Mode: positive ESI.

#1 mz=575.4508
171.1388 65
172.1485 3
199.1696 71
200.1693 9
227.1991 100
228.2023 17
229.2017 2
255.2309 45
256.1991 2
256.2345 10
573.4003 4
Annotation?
Main product ions: 227.1991 C14H27O2+, 199.1696 C12H23O2+, 171.1388 C10H19O2+. Ion formula probably C32H63O8+. tR 8.7 min.
Candidates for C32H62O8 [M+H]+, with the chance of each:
  CCCCCCCCCCCCCC(=O)OCCOCCOCCOCCOCCOC(=O)CCCCCCC (in silico) (0.16)
  not listed (0.84)

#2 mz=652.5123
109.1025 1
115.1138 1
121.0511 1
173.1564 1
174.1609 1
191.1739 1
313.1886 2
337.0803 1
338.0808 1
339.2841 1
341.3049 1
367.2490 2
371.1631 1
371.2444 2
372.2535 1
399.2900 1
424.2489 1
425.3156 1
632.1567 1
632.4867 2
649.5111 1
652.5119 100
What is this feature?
Fragments with one fitting formula: 174.1609 C8H20N3O+, 109.1025 C8H13+. No formula scored well. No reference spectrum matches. tR 9.0 min.

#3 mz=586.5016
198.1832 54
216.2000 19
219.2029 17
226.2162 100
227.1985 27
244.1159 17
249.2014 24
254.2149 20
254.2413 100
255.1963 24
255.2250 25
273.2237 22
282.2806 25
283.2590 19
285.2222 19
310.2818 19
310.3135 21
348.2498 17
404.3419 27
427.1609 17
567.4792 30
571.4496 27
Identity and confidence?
Ion formula probably C34H68NO6+. tR 9.1 min.

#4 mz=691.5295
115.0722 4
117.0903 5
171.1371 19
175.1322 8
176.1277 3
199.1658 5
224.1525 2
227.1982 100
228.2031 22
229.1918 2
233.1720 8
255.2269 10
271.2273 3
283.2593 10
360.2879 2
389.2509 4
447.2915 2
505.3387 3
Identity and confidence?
[M+H]+ of C38H74O10; a weak lead is CCCCCCCCCCCCCCCC(=O)OCCOCCOCCOCCOCCOCCOCCOC(=O)CCCCCCC or something close to it. This scan alone may not settle the call. tR 9.1 min.
Candidates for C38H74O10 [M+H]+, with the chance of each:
  CCCCCCCCCCCCCCCC(=O)OCCOCCOCCOCCOCCOCCOCCOC(=O)CCCCCCC (0.32)
  CCCCCCCCCCCCCCCC(=O)OCCOCCOCCOCCOCCOCCOCCOC(=O)C(CC)CCCC (0.08)
  not listed (0.60)

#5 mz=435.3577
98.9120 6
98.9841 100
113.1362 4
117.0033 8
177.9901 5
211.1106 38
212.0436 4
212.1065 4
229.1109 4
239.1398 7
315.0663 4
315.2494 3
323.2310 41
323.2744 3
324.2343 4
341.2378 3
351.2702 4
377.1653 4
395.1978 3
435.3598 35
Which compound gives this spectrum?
[M+H]+ of C24H51O4P; best candidate, uncertain: Tris(2-ethylhexyl)phosphate, CCCCC(CC)COP(=O)(OCC(CC)CCCC)OCC(CC)CCCC. This scan alone may not settle the call. tR 9.1 min.
Candidates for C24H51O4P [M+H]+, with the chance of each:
  Tris(2-ethylhexyl)phosphate, CCCCC(CC)COP(=O)(OCC(CC)CCCC)OCC(CC)CCCC (0.53)
  trioctyl phosphate, CCCCCCCCOP(=O)(OCCCCCCCC)OCCCCCCCC (0.09)
  not listed (0.38)

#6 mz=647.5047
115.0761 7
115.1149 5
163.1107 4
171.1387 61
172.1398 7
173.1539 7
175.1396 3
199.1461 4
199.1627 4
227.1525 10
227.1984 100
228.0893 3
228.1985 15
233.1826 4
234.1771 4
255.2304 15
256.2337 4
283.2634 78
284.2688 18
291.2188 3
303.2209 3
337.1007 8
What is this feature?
Ion formula probably C36H71O9+. This scan alone may not settle the call. tR 9.1 min.

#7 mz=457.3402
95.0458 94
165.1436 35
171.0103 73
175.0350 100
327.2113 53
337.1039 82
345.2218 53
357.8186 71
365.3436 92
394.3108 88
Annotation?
Ion formula probably C24H51NaO4P+. Another ion of the same compound would help confirm this. tR 9.1 min.

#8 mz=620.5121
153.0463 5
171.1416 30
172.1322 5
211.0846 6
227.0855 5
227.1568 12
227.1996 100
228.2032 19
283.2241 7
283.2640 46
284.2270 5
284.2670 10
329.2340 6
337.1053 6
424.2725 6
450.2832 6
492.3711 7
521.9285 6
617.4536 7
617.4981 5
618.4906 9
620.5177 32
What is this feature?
[M+NH4]+ of C34H66O8; a weak lead is CCCCCCCCCCCCCCCC(=O)OCCOCCOCCOCCOCCOC(=O)CCCCCCC or something close to it. Class: Fatty Acyls. This scan alone may not settle the call. tR 9.2 min.
Candidates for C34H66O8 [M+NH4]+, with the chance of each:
  CCCCCCCCCCCC(=O)OCCOCCOCCOCCOCCOC(=O)CCCCCCCCCCC (0.26)
  CCCCCCCCCCCCCCCC(=O)OCCOCCOCCOCCOCCOC(=O)CCCCCCC (0.25)
  CCCCCCCCCCCCCCCC(=O)OCCOCCOCCOCCOCCOC(=O)C(CC)CCCC (0.03)
  not listed (0.46)

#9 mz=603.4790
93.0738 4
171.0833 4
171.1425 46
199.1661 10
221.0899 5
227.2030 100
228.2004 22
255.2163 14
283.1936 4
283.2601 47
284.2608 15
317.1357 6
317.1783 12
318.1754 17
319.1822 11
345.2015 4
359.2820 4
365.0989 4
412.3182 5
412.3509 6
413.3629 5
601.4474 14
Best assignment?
Ion formula probably C34H67O8+. Another ion of the same compound would help confirm this. Some main peaks are unassigned, so the spectrum may be mixed. tR 9.2 min.

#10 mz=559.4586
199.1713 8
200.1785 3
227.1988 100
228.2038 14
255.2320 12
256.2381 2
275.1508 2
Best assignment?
Fragment formulas: 255.2320 C16H31O2+, 227.1988 C14H27O2+. Ion formula probably C32H63O7+. tR 9.2 min.
Candidates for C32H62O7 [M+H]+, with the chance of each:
  CCCCCCCCCCCC(=O)OCCOCCOCCOCCOC(=O)CCCCCCCCCCC (0.43)
  not listed (0.57)

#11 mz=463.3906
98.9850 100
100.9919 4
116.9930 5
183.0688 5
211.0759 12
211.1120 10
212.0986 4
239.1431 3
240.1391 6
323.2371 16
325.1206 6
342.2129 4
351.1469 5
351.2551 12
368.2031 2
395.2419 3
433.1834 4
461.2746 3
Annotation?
Tentative formulas, best first: C26H56O4P+ (42% of fragment height). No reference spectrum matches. tR 9.6 min.

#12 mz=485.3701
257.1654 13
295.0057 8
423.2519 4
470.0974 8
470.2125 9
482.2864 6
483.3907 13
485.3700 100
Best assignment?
Composition C26H55NaO4P+; not identified further. Another ion of the same compound would help confirm this. tR 9.6 min.

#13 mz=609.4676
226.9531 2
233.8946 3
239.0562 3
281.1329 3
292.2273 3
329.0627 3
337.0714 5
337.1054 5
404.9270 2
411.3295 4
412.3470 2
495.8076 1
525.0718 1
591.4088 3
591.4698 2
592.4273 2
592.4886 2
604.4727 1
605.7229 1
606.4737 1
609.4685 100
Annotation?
Ion formula probably C34H66NaO7+. Another ion of the same compound would help confirm this. tR 9.7 min.

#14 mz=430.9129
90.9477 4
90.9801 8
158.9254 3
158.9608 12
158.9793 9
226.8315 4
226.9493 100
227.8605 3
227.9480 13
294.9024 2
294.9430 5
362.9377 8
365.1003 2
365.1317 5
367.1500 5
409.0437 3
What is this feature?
Likely inorganic or metal-containing ion. tR 9.9 min.

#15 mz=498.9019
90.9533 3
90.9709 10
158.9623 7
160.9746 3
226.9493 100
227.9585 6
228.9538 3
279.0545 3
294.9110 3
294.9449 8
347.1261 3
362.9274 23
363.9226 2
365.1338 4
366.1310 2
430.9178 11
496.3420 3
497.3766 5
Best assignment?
Likely inorganic or metal-containing ion. tR 9.9 min.

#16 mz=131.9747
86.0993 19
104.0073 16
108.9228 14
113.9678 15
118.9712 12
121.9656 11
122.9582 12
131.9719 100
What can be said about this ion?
Likely inorganic or metal-containing ion. This scan alone may not settle the call. tR 10.0 min.

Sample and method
Organism: Homo sapiens
Mass spectrometer: maXis
Study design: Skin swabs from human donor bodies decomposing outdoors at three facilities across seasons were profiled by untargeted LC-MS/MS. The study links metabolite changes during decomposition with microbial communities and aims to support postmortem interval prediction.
Treatment: decomposition of donor body outdoors
Extract: 80% methanol
Method: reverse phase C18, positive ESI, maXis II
Material: skin swab
Clinical group: deceased
Dataset: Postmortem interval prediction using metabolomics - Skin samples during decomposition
